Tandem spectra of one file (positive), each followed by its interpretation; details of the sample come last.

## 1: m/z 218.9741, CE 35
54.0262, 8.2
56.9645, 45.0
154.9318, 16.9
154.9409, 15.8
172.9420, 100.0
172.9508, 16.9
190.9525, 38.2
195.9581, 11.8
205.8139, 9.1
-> Likely inorganic or metal-containing ion. (p = 0.80). Retention 898 s.

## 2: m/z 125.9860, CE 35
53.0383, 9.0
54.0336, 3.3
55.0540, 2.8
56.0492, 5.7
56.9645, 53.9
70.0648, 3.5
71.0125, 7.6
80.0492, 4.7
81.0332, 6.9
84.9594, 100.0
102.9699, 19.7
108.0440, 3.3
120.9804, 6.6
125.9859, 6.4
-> Likely calcium adduct ion: CaC3H4NO2+. (p = 0.65). Retention 898 s.

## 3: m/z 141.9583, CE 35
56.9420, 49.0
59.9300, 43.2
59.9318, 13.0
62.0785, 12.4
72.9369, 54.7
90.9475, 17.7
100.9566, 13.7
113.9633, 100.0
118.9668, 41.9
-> Likely inorganic or metal-containing ion. (p = 0.80). Retention 898 s.

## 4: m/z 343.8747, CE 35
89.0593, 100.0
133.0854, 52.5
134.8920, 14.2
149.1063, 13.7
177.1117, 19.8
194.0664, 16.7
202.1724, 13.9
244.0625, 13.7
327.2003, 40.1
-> Unknown. The spectrum may be mixed. Retention 898 s.

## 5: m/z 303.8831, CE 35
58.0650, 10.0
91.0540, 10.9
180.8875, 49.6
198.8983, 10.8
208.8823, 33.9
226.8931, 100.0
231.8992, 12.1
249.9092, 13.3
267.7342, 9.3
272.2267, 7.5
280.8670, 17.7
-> Likely inorganic or metal-containing ion. (p = 0.80). Retention 899 s.

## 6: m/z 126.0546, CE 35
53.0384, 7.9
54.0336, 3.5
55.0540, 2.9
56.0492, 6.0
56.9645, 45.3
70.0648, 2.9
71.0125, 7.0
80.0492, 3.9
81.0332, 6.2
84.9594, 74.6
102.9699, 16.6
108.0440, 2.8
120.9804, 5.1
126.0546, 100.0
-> The ion is C6H8NO2+. Much of the strong signal is not assigned to this ion. The spectrum may be mixed. Retention 899 s.

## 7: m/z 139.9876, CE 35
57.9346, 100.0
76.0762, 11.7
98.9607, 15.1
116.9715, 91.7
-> Likely inorganic or metal-containing ion. (p = 0.80). Retention 899 s.

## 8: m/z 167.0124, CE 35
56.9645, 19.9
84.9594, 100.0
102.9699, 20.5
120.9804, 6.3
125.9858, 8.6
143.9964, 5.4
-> Likely calcium adduct ion: CaC5H7N2O2+. (p = 0.89). Retention 900 s.

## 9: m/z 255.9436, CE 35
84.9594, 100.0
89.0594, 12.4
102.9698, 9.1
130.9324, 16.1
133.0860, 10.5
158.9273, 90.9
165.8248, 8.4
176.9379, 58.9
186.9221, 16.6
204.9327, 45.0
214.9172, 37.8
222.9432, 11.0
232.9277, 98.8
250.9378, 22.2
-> Likely inorganic or metal-containing ion. (p = 0.80). Retention 900 s.

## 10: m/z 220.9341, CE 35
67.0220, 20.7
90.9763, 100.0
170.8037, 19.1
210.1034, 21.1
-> Likely inorganic or metal-containing ion. (p = 0.65). Retention 900 s.

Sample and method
Species: Homo sapiens
Acquired on: Obitrap ID-X Tribrid
Decomposition stage: Skeletonised
Method: HILIC, positive ESI, metabolomics
Time: 219 days post-mortem
Clinical group: deceased body donor
Material: tibial bone
Data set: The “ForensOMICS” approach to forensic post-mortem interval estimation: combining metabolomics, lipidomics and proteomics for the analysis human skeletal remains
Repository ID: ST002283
